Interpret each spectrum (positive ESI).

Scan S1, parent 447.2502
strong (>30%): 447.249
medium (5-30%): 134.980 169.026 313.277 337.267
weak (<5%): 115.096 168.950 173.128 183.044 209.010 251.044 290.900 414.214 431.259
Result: Composition C20H41NaO7P+; not identified further. Another ion of the same compound would help confirm this. Observed at 549 s.

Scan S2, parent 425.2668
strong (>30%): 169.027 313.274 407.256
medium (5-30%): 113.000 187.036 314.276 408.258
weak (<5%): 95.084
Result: [M+H]+ of C20H41O7P; a weak lead is CCCCCCCCCCCCCCCC(=O)OCC(O)COP(=O)(O)OC or something close to it. Likely class: Glycerophospholipids. Observed at 549 s.
Fragment ions: 407.256: C20H40O6P+ (H2O lost); 313.274: C19H37O3+; 169.027: C4H10O5P+; 113.000: CH6O4P+
Ranked candidates for C20H41O7P [M+H]+: CCCCCCCCCCCCCCCC(=O)OCC(O)COP(=O)(O)OC (0.39); CCCCCCCCCCCCCCCC(=O)OC(CO)COP(=O)(O)OC (in silico) (0.04); something else (0.57)

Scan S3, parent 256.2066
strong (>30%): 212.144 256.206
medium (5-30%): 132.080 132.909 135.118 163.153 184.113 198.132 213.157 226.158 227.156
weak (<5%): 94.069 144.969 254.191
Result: Likely formula C18H25N ([M+H]+, ion C18H26N+). Observed at 549 s.

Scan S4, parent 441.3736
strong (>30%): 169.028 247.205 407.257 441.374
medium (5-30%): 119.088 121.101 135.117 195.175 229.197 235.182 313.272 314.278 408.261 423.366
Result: Composition C30H49O2+; not identified further. Observed at 551 s.

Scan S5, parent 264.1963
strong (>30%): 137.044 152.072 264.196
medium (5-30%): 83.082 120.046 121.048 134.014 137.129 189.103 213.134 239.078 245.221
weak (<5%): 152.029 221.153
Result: Best ion formula, uncertain: C16H26NO2+. This scan alone may not settle the call. Observed at 555 s.

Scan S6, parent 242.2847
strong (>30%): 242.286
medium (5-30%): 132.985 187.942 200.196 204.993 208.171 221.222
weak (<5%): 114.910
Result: Best ion formula, uncertain: C16H36N+. Observed at 559 s.

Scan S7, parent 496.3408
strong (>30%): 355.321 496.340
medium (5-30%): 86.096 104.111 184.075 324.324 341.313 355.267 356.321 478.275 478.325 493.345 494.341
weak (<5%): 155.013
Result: Best ion formula, uncertain: C24H51NO7P+. Likely class: Glycerophospholipids. Observed at 562 s.
Fragment ions: 496.340: C24H51NO7P+ precursor; 355.321: C22H43O3+; 184.075: C5H15NO4P+; 86.096: C5H12N+

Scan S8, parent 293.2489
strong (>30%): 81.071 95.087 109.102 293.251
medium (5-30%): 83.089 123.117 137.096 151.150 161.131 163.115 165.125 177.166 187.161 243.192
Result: Fragments with one fitting formula: 123.117 C9H15+, 109.102 C8H13+, 81.071 C6H9+. No formula scored well. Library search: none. Observed at 563 s.

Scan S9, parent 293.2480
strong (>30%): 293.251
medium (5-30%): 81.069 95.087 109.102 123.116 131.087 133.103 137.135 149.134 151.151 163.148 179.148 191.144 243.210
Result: Fragments with one fitting formula: 163.148 C12H19+, 109.102 C8H13+. No formula scored well. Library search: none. Observed at 564 s.

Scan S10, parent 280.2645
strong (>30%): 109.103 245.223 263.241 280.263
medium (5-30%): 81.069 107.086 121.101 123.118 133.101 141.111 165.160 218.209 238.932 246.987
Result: Fragments with one fitting formula: 121.101 C9H13+, 107.086 C8H11+. No formula scored well. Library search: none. Observed at 566 s.

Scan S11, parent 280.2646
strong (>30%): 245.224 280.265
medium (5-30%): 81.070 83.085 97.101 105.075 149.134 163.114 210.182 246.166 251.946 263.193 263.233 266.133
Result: Best ion formula, uncertain: C18H34NO+. Observed at 567 s.

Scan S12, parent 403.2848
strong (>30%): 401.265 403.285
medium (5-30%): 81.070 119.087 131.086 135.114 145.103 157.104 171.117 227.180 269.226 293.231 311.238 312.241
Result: Best ion formula, uncertain: C25H39O4+. Observed at 570 s.

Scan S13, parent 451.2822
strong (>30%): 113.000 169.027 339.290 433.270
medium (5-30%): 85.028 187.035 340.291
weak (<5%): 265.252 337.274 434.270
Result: Likely formula C22H43O7P ([M+H]+, ion C22H44O7P+). Observed at 570 s.
Fragment ions: 339.290: C21H39O3+; 337.274: C21H37O3+; 169.027: C4H10O5P+; 113.000: CH6O4P+; 85.028: C4H5O2+
Ranked candidates for C22H43O7P [M+H]+: CCCCCCCCC=CCCCCCCCC(=O)OCC(O)COP(=O)(O)OC (0.59); CCCCCCCCC=CCCCCCCCC(=O)OC(CO)COP(=O)(O)OC (0.07); something else (0.34)

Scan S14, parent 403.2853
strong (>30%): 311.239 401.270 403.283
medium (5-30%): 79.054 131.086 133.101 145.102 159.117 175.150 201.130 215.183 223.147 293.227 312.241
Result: Tentative formulas, best first: C25H39O4+ 0.73. Assuming C25H39O4+: assigned ions: 311.239 C22H31O+, 293.227 C22H29+, 175.150 C13H19+, 159.117 C12H15+, 145.102 C11H13+, 133.101 C10H13+, 131.086 C10H11+, 79.054 C6H7+. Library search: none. Observed at 571 s.

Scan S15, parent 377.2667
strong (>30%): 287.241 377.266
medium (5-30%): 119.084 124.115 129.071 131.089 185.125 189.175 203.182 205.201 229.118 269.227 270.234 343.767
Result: Composition C21H38NaO4+; not identified further. Another ion of the same compound would help confirm this. Observed at 572 s.

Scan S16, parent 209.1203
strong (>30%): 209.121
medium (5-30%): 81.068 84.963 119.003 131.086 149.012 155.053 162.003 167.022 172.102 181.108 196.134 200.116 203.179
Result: No formula scored well. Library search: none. Observed at 573 s.

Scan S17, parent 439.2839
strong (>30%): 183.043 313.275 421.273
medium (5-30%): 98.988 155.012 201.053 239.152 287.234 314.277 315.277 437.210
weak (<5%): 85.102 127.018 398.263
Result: Losses from the precursor: H2O to 421.273. Tentative formulas, best first: C22H40N4O3P+ 0.10. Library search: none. Observed at 574 s.

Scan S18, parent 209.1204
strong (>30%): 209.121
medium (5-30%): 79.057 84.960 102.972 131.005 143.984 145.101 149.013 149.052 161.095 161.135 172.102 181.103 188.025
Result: No formula scored well. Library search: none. Observed at 576 s.

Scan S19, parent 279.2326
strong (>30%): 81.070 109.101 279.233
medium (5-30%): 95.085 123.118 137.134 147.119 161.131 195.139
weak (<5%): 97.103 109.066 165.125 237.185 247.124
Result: Composition C18H31O2+; not identified further. This scan alone may not settle the call. Observed at 580 s.
Fragment ions: 279.233: C18H31O2+ precursor; 237.185: C15H25O2+ (C3H6 lost); 195.139: C12H19O2+ (C6H12 lost); 123.118: C9H15+; 109.101: C8H13+; 109.066: C7H9O+; 95.085: C7H11+; 81.070: C6H9+

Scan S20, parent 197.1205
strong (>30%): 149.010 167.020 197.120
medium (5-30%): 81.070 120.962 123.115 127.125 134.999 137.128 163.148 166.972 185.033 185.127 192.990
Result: No formula scored well. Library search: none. Observed at 580 s.

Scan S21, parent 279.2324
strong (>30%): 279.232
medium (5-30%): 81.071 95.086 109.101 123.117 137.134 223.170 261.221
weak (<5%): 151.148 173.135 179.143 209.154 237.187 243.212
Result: Probably FA 18:3, C18H30O2, as [M+H]+. Observed at 581 s.
Fragment ions: 279.232: C18H31O2+ precursor; 243.212: C18H27+ (2 H2O lost); 223.170: C14H23O2+ (C4H8 lost); 209.154: C13H21O2+ (C5H10 lost); 179.143: C12H19O+; 151.148: C11H19+; 137.134: C10H17+; 123.117: C9H15+; 109.101: C8H13+; 95.086: C7H11+; 81.071: C6H9+

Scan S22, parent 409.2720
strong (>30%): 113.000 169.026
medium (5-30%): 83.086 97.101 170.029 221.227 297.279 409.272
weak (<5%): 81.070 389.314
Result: Best ion formula, uncertain: C20H42O6P+. Observed at 583 s.
Fragment ions: 409.272: C20H42O6P+ precursor; 297.279: C19H37O2+; 221.227: C16H29+; 169.026: C4H10O5P+; 113.000: CH6O4P+; 97.101: C7H13+; 83.086: C6H11+; 81.070: C6H9+
Ranked candidates for C20H41O6P [M+H]+: CCCCCCCCCCCCCCCC1OCC(COP(=O)(O)OC)O1 (in silico) (0.16); something else (0.84)

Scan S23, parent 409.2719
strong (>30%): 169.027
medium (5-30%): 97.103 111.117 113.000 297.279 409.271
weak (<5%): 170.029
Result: Best ion formula, uncertain: C20H42O6P+. Observed at 585 s.
Fragment ions: 409.271: C20H42O6P+ precursor; 297.279: C19H37O2+; 169.027: C4H10O5P+; 113.000: CH6O4P+; 111.117: C8H15+
Ranked candidates for C20H41O6P [M+H]+: CCCCCCCCCCCCCCCC1OCC(COP(=O)(O)OC)O1 (in silico) (0.16); something else (0.84)

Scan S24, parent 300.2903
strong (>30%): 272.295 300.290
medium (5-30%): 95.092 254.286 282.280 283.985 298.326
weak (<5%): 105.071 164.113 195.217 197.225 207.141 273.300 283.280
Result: Likely formula C18H37NO2 ([M+H]+, ion C18H38NO2+). Observed at 585 s.
Fragment ions: 300.290: C18H38NO2+ precursor; 282.280: C18H36NO+ (H2O lost); 272.295: C17H38NO+ (CO lost)

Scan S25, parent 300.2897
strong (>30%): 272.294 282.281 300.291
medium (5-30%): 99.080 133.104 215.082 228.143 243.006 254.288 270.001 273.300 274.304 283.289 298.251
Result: Best ion formula, uncertain: C18H38NO2+. Observed at 587 s.

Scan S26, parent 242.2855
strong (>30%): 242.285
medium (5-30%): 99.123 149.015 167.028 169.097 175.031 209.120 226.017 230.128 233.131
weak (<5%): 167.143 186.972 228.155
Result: Best ion formula, uncertain: C16H36N+. This scan alone may not settle the call. Observed at 587 s.

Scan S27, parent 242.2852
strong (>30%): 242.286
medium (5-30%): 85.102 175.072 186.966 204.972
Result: Best ion formula, uncertain: C16H36N+. Observed at 592 s.

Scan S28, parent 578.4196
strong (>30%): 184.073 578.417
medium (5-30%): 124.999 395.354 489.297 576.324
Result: Probably PC O-22:1, C30H60NO7P, as [M+H]+. Observed at 593 s.
Fragment ions: 578.417: C30H61NO7P+ precursor; 395.354: C25H47O3+; 184.073: C5H15NO4P+

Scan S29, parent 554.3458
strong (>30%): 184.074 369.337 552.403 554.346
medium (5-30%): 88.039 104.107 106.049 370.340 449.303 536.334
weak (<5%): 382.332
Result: Composition C26H53NO9P+; not identified further. Observed at 593 s.
Fragment ions: 554.346: C26H53NO9P+ precursor; 449.303: C23H46O6P+; 382.332: C23H44NO3+; 369.337: C23H45O3+; 184.074: C5H15NO4P+; 106.049: C3H8NO3+; 104.107: C5H14NO+; 88.039: C3H6NO2+

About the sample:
Organism or sample type: Mus musculus
Mass spectrometer: Bruker impact HD (Q-TOF)
Preparation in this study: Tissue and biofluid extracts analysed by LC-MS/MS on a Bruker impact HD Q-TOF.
Study design: Metabolomics of maternal and fetal tissues and biofluids in a mouse maternal immune stimulation (MIA) model at embryonic day 17.5. Dams were injected with saline or poly(I:C), and many organs were sampled to study the fetomaternal metabolome and the microbiome's role.
Treatment: saline (vehicle control)
Material: colon
Time: embryonic day 17.5
Data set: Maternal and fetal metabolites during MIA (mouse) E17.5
